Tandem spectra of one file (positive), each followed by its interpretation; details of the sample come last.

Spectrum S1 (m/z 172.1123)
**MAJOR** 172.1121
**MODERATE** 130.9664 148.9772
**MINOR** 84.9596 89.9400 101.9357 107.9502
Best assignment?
Likely inorganic or metal-containing ion. Estimated probability 0.80. RT 157 s.

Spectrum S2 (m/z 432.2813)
**MAJOR** 89.0598 [C4H9O2+ (*CCOCCO)] 133.0860 [C6H13O3+ (*CCOCCOCCO)]
**MODERATE** 177.1123 [C8H17O4+ (*CCOCCOCCOCCO)] 415.2538 [C18H39O10+]
**MINOR** 87.0442 [C4H7O2+] 107.0493 131.0702 221.1384 283.1737 327.2005
What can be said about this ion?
[M+NH4]+ of C18H38O10, probably Nonaethylene glycol, OCCOCCOCCOCCOCCOCCOCCOCCOCCO. Estimated probability 0.88. RT 125 s.
Ranked candidates for C18H38O10 [M+NH4]+: Nonaethylene glycol, OCCOCCOCCOCCOCCOCCOCCOCCOCCO (88%); none of these (12%)

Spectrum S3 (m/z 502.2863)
**MAJOR** 163.1331 [C8H19O3+]
**MODERATE** 107.0705 [C4H11O3+] 502.2868 [C21H44NO12+ (precursor)]
**MINOR** 89.0595 [C4H9O2+] 395.8220 456.1239
Identity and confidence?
Best ion formula, uncertain: C21H44NO12+. Estimated probability 0.68. RT 130 s.

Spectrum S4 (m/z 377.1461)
**MAJOR** 244.0954 [C12H12N4O2+•]
**MODERATE** 243.0875 [C12H11N4O2+] 257.1033 [C13H13N4O2+]
**MINOR** 187.0744 214.0979 216.1012 245.1030 257.1284 287.1142 377.1469 [C17H21N4O6+ (precursor)]
What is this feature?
Tentatively Riboflavin, Cc1cc2nc3c(=O)[nH]c(=O)nc-3n(CC(O)C(O)C(O)CO)c2cc1C (C17H20N4O6, [M+H]+). This scan alone may not settle the call. Estimated probability 0.67. RT 149 s.
Ranked candidates for C17H20N4O6 [M+H]+: Riboflavin, Cc1cc2nc3c(=O)[nH]c(=O)nc-3n(CC(O)C(O)C(O)CO)c2cc1C (67%); none of these (33%)

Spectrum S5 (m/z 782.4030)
**MAJOR** 85.0285 [C4H5O2+] 97.0285 [C5H5O2+] 127.0389 [C6H7O3+] 145.0496 [C6H9O4+]
**MODERATE** 115.0389 [C5H7O3+] 133.0495 [C5H9O4+] 163.0600 [C6H11O5+] 251.1491 [C11H23O6+] 259.0810 [C11H15O7+] 295.1022 [C11H19O9+]
What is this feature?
Likely formula C16H30O10 ([2M+NH4]+, ion C32H64NO20+). Likely class: Fatty Acyls. Another ion of the same compound would help confirm this. Estimated probability 0.87. RT 119 s.

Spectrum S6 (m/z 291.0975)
**MAJOR** 130.0651 [C9H8N+] 159.0918 [C10H11N2+] 188.0705 [C11H10NO2+] 227.0817 [C13H11N2O2+] 245.0920 [C13H13N2O3+]
**MODERATE** 170.0600 [C11H8NO+] 184.0757 [C12H10NO+] 185.0709 [C11H9N2O+] 200.0705 [C12H10NO2+] 201.1019 [C12H13N2O+]
Identity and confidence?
Tentatively Malonyltryptophan, O=C(O)CC(=O)NC(Cc1c[nH]c2ccccc12)C(=O)O (C14H14N2O5, [M+H]+). Likely class: Carboxylic acids and derivatives. Estimated probability 0.68. RT 147 s.
Ranked candidates for C14H14N2O5 [M+H]+: Malonyltryptophan, O=C(O)CC(=O)NC(Cc1c[nH]c2ccccc12)C(=O)O (68%); none of these (32%)

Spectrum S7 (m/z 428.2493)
**MAJOR** 107.0492 [C7H7O+]
**MODERATE** 85.0286 [C4H5O2+] 134.0093 428.2498 [C18H38NO10+ (precursor)]
**MINOR** 90.9672 97.0284 [C5H5O2+] 133.0487 [C5H9O4+] 137.0237 [C7H5O3+] 145.0492 [C6H9O4+] 367.8932
What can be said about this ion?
Likely formula C18H34O10 ([M+NH4]+, ion C18H38NO10+). This scan alone may not settle the call. Estimated probability 0.91. RT 118 s.

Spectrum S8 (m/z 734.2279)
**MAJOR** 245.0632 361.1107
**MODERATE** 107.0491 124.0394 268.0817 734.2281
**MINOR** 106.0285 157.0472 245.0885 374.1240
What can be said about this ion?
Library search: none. Candidate ion formulas, none certain: C32H41NNaO17+, score 0.63. If right, neutral C32H41NO17, [M+Na]+. If C32H41NNaO17+: fragment formulas: 361.1107 C13H22NaO10+, 268.0817 C12H14NO6+, 245.0632 C8H14NaO7+, 124.0394 C6H6NO2+, 107.0491 C7H7O+. RT 156 s.

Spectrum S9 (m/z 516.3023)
**MAJOR** 177.1486 [C9H21O3+]
**MODERATE** 101.0962 [C6H13O+] 516.3023 [C22H46NO12+ (precursor)]
**MINOR** 85.0285 [C4H5O2+] 97.0285 [C5H5O2+] 127.0390 145.0496 [C6H9O4+] 159.1386 [C9H19O2+] 259.0784 438.2171
What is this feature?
Likely formula C22H42O12 ([M+NH4]+, ion C22H46NO12+). Estimated probability 0.87. RT 136 s.

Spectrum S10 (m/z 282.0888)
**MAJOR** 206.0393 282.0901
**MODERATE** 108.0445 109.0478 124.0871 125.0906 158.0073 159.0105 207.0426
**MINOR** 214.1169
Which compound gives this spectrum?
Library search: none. No confident formula. Low-mass fragments fit 124.0871 C6H10N3+, 108.0445 C6H6NO+. RT 121 s.

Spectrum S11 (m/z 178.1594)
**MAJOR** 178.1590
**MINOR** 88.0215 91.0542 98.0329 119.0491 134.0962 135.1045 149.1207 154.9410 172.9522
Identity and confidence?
Best ion formula, uncertain: C12H20N+. The call may need more than this one scan. RT 162 s.

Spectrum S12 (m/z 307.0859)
**MAJOR** 307.0857 [C13H15N4O3S+ (precursor)]
**MODERATE** 124.0870 [C6H10N3+ (*Nc1nc(C)cc(C)n1)] 184.0065 [C7H6NO3S+ (*S(=O)(=O)c1ccc(NC=O)cc1)] 204.0439 [C6H10N3O3S+] 241.1084 [C13H13N4O+]
**MINOR** 93.0336 [C6H5O+] 120.0444 [C7H6NO+ (*c1ccc(NC=O)cc1)] 123.0791 [C6H9N3+•] 136.0393 [C7H6NO2+] 148.0503 [C7H6N3O+]
Annotation?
[M+H]+ of C13H14N4O3S, probably Cc1cc(C)nc(NS(=O)(=O)c2ccc(NC=O)cc2)n1. Estimated probability 0.73. RT 119 s.
Ranked candidates for C13H14N4O3S [M+H]+: Cc1cc(C)nc(NS(=O)(=O)c2ccc(NC=O)cc2)n1 (73%); none of these (27%)

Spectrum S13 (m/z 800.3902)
**MAJOR** 111.0804 [C7H11O+] 499.3050 [C30H43O6+]
**MODERATE** 123.0805 [C8H11O+] 139.0753 [C8H11O2+] 165.0912 [C10H13O2+] 187.1117 [C13H15O+] 369.2066 [C23H29O4+] 387.2191 [C20H35O5S+] 481.2956 [C30H41O5+] 638.3361 [C33H52NO9S+]
Identity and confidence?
Likely formula C39H61NO14S ([M+H]+, ion C39H62NO14S+). Likely class: Steroids and steroid derivatives. Estimated probability 0.76. RT 161 s.
Ranked candidates for C39H61NO14S [M+H]+: CC1(C)C(=O)C(OC2OC(CO)C(O)C(O)C2O)CC2C1=CCC1C2(C)C(=O)CC2(C)C(C(C)(O)C(=O)CC(SCC(N)C(=O)O)C(C)(C)O)C(O)CC12C (in silico) (14%); none of these (86%)

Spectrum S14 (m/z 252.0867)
**MAJOR** 120.0808 [C8H10N+ phenylalanine immonium] 206.0814 [C11H12NO3+]
**MODERATE** 146.0601 [C9H8NO+] 188.0707 [C11H10NO2+]
**MINOR** 87.0079 103.0541 118.0651 [C8H8N+] 166.0865 192.0656 234.0766
What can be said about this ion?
[M+H]+ of C12H13NO5, probably n-carboxyacetyl-d-phenylalanine, O=C(O)CC(=O)NC(Cc1ccccc1)C(=O)O. Likely class: Carboxylic acids and derivatives. Estimated probability 0.75. RT 132 s.
Ranked candidates for C12H13NO5 [M+H]+: n-carboxyacetyl-d-phenylalanine, O=C(O)CC(=O)NC(Cc1ccccc1)C(=O)O (75%); none of these (25%)

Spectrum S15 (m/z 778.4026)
**MAJOR** 616.3484 [C34H50NO9+]
**MODERATE** 111.0805 [C7H11O+] 123.0804 [C8H11O+] 137.0961 [C9H13O+] 139.0753 [C8H11O2+] 184.0735 [C9H12O4+•] 187.1118 [C13H15O+] 481.2954 [C30H41O5+] 598.3375 [C34H48NO8+] 778.3986 [C40H60NO14+ (precursor)]
Annotation?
Best ion formula, uncertain: C40H60NO14+. Estimated probability 0.58. RT 166 s.

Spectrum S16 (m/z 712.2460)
**MAJOR** 268.0815 [C12H14NO6+]
**MODERATE** 107.0492 [C7H7O+] 124.0393 [C6H6NO2+] 374.1237 [C19H20NO7+]
**MINOR** 106.0286 109.0287 250.0714 [C12H12NO5+]
Identity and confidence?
Best ion formula, uncertain: C30H43NNaO17+. Another ion of the same compound would help confirm this. Estimated probability 0.58. RT 156 s.

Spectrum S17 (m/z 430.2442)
**MAJOR** 216.1232 [C10H18NO4+]
**MODERATE** 115.0390 [C5H7O3+ (*C(=O)CCC(=O)OC)] 123.1168 [C9H15+] 159.0653 [C7H11O4+ (*CCOC(=O)CCC(=O)OC)] 430.2436 [C21H36NO8+ (precursor)]
**MINOR** 81.0700 [C6H9+] 84.0809 [C5H10N+ tetrahydropyridinium (piperidine type)] 99.0441 [C5H7O2+] 102.0913 [C5H12NO+] 176.0917 [C7H14NO4+]
Annotation?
[M+H]+ of C21H35NO8, probably COC(=O)CCC(=O)OCCN1C(C)(C)CC(OC(=O)CCC(=O)OC)CC1(C)C. Estimated probability 0.78. RT 157 s.
Ranked candidates for C21H35NO8 [M+H]+: COC(=O)CCC(=O)OCCN1C(C)(C)CC(OC(=O)CCC(=O)OC)CC1(C)C (78%); none of these (22%)

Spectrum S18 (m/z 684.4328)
**MAJOR** 173.1327 [C13H17+] 451.3204 469.3313
**MODERATE** 95.0856 [C7H11+] 141.0907 [C8H13O2+] 161.1329 [C12H17+] 175.1482 [C13H19+] 189.1639 [C14H21+] 309.2233 433.3092
What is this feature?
Likely formula C36H58O11 ([M+NH4]+, ion C36H62NO11+). Estimated probability 0.94. RT 157 s.

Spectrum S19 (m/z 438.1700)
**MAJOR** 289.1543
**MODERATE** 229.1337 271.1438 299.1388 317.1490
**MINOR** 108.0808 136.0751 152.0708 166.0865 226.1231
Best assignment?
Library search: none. Candidate ion formulas, none certain: C20H28N3O6S+, score 0.75. If right, neutral C20H27N3O6S, [M+H]+. If C20H28N3O6S+: assigned ions: 317.1490 C17H21N2O4+, 299.1388 C17H19N2O3+, 289.1543 C16H21N2O3+, 271.1438 C16H19N2O2+, 229.1337 C14H17N2O+, 226.1231 C15H16NO+, 166.0865 C9H12NO2+, 152.0708 C8H10NO2+. RT 144 s.

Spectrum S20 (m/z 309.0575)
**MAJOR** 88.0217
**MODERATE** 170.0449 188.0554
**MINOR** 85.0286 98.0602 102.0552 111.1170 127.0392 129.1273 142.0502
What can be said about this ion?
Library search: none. Candidate ion formulas, none certain: C10H17N2O5S2+, score 0.75. If right, neutral C10H16N2O5S2, [M+H]+. If C10H17N2O5S2+: fragments: 170.0449 C7H8NO4+, 142.0502 C6H8NO3+, 129.1273 C8H17O+, 98.0602 C5H8NO+, 88.0217 C3H6NS+, 85.0286 C4H5O2+. RT 134 s.

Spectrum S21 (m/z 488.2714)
**MAJOR** 177.1487 [C9H21O3+]
**MODERATE** 85.0286 [C4H5O2+] 97.0285 [C5H5O2+] 101.0962 [C6H13O+] 115.0390 [C5H7O3+] 127.0390 [C6H7O3+] 133.0496 [C5H9O4+] 145.0497 [C6H9O4+]
**MINOR** 117.0909 [C6H13O2+] 159.1383 [C9H19O2+]
Annotation?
Best ion formula, uncertain: C20H42NO12+. Estimated probability 0.70. RT 136 s.

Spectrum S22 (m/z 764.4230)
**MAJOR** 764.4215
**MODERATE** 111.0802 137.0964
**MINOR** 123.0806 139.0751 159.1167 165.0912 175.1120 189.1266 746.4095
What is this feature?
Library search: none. No confident formula. Low-mass fragments fit 165.0912 C10H13O2+, 159.1167 C12H15+, 137.0964 C9H13O+, 123.0806 C8H11O+, 111.0802 C7H11O+. RT 167 s.

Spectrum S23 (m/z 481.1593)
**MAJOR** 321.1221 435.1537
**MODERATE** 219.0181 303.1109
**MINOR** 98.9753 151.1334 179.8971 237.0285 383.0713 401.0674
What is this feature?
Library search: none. Candidate ion formulas, none certain: C16H35O12P2+, score 0.17. Neutral losses: CH2O2 to 435.1537. RT 148 s.

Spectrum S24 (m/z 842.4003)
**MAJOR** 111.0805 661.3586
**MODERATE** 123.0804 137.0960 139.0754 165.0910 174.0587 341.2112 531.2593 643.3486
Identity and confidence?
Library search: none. No confident formula. Low-mass fragments fit 137.0960 C9H13O+, 123.0804 C8H11O+, 111.0805 C7H11O+. RT 159 s.

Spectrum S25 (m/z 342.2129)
**MAJOR** 163.1330 [C8H19O3+]
**MODERATE** 89.0598 [C4H9O2+] 101.0962 [C6H13O+] 107.0703 [C4H11O3+]
**MINOR** 83.0857 85.0285 [C4H5O2+] 97.0285 116.0706 127.0389 145.0496
Annotation?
[M+NH4]+ of C14H28O8; probably CCCCOCCOCCOC1OC(CO)C(O)C(O)C1O or a near isomer. Likely class: Organooxygen compounds. Estimated probability 0.74. RT 132 s.
Ranked candidates for C14H28O8 [M+NH4]+: CCCCOCCOCCOC1OC(CO)C(O)C(O)C1O (74%); none of these (26%)

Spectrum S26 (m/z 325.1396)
**MAJOR** 191.0814 [C10H11N2O2+ (*n1c(=O)c(=O)[nH]c2cc(C)c(C)cc21)]
**MODERATE** 81.0339 [C5H5O+] 307.1271 325.1400 [C15H21N2O6+ (precursor)]
**MINOR** 99.0438 175.0862 [C10H11N2O+] 187.0978 262.0634 323.3050
Annotation?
[M+H]+ of C15H20N2O6, probably Quinoxalinedione + 2Methyl +, Cc1cc2[nH]c(=O)c(=O)n(CC(O)C(O)C(O)CO)c2cc1C. Estimated probability 0.83. RT 122 s.
Ranked candidates for C15H20N2O6 [M+H]+: Quinoxalinedione + 2Methyl +, Cc1cc2[nH]c(=O)c(=O)n(CC(O)C(O)C(O)CO)c2cc1C (83%); none of these (17%)

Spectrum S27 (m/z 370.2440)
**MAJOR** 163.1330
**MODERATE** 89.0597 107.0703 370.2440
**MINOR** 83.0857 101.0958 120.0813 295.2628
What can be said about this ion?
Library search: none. Candidate ion formulas, none certain: C16H36NO8+, score 0.89. If right, neutral C16H32O8, [M+NH4]+. If C16H36NO8+: fragment formulas: 163.1330 C8H19O3+, 107.0703 C4H11O3+, 101.0958 C6H13O+, 89.0597 C4H9O2+. RT 131 s.

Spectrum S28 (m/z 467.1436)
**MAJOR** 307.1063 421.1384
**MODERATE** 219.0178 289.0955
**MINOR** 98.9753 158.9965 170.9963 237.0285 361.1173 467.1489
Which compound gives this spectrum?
Likely metal adduct ion. Estimated probability 0.72. RT 119 s.

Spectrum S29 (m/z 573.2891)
**MAJOR** 333.0787 [C11H18NaO10+] 573.2878 [C26H46NaO12+ (precursor)]
**MODERATE** 335.0947 [C11H20NaO10+]
**MINOR** 91.9094 97.9368 417.9499 438.7514 454.7404
What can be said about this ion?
Likely formula C26H46O12 ([M+Na]+, ion C26H46NaO12+). Estimated probability 0.85. RT 164 s.

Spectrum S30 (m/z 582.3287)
**MAJOR** 385.2373 [C24H33O4+]
**MODERATE** 135.0805 [C9H11O+] 149.0960 [C10H13O+] 325.2163 [C22H29O2+] 343.2282 367.2274
**MINOR** 83.0494 [C5H7O+] 137.0960 [C9H13O+] 357.2414 [C23H33O3+] 481.2588 [C29H37O6+]
Which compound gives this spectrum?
Likely formula C30H44O10 ([M+NH4]+, ion C30H48NO10+). Estimated probability 0.72. RT 155 s.
Ranked candidates for C30H44O10 [M+NH4]+: CC(=O)C1C(O)CC2(C)C3CC=C4C(CC(OC5OC(CO)C(O)C(O)C5O)C(=O)C4(C)C)C3(C)C(=O)CC12C (22%); none of these (78%)

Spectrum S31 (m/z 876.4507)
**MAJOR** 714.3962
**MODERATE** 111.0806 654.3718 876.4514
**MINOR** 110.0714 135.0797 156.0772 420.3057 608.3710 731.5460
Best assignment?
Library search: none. No confident formula. Neutral losses: C6H10O5 to 714.3962. Low-mass fragments fit 111.0806 C7H11O+, 110.0714 C5H8N3+. RT 164 s.

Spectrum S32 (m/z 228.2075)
**MAJOR** 156.1384 [C9H18NO+] 183.1493 [C10H19N2O+]
**MINOR** 75.9506 95.0853 109.1015 211.1703 211.1884
What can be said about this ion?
Best ion formula, uncertain: C12H26N3O+. This scan alone may not settle the call. Estimated probability 0.80. RT 171 s.

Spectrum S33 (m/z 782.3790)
**MAJOR** 620.3251 [C33H50NO8S+]
**MODERATE** 97.0649 [C6H9O+] 111.0804 [C7H11O+] 139.0755 [C8H11O2+] 174.0584 [C7H12NO2S+] 481.2955 [C30H41O5+]
**MINOR** 159.1170 [C12H15+] 175.1118 [C12H15O+] 325.2151 [C22H29O2+] 385.2377 [C24H33O4+]
Identity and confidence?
Likely formula C39H59NO13S ([M+H]+, ion C39H60NO13S+). Likely class: Steroids and steroid derivatives. Estimated probability 0.81. RT 172 s.

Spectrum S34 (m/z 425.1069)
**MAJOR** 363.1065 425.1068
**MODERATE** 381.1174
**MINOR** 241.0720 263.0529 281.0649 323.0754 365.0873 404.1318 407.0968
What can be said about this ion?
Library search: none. Candidate ion formulas, none certain: C13H22N4O10P+, score 0.75; C14H22ClN4O9+, score 0.10. If right, neutral C13H21N4O10P, [M+H]+. If C13H22N4O10P+: fragment formulas: 381.1174 C12H22N4O8P+, 363.1065 C12H20N4O7P+, 281.0649 C7H14N4O6P+, 241.0720 C12H9N4O2+. Neutral losses: CO2 to 381.1174. RT 152 s.

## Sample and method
Source: Cucumis melo and Bacillus subtilis
Instrument: Q Exactive
Preparation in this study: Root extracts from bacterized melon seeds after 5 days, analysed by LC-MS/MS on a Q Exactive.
Strain: FZB42
Time: 5 days
Material: seed root
Setting: root position: mitad
Study: Bacterized roots 3
MassIVE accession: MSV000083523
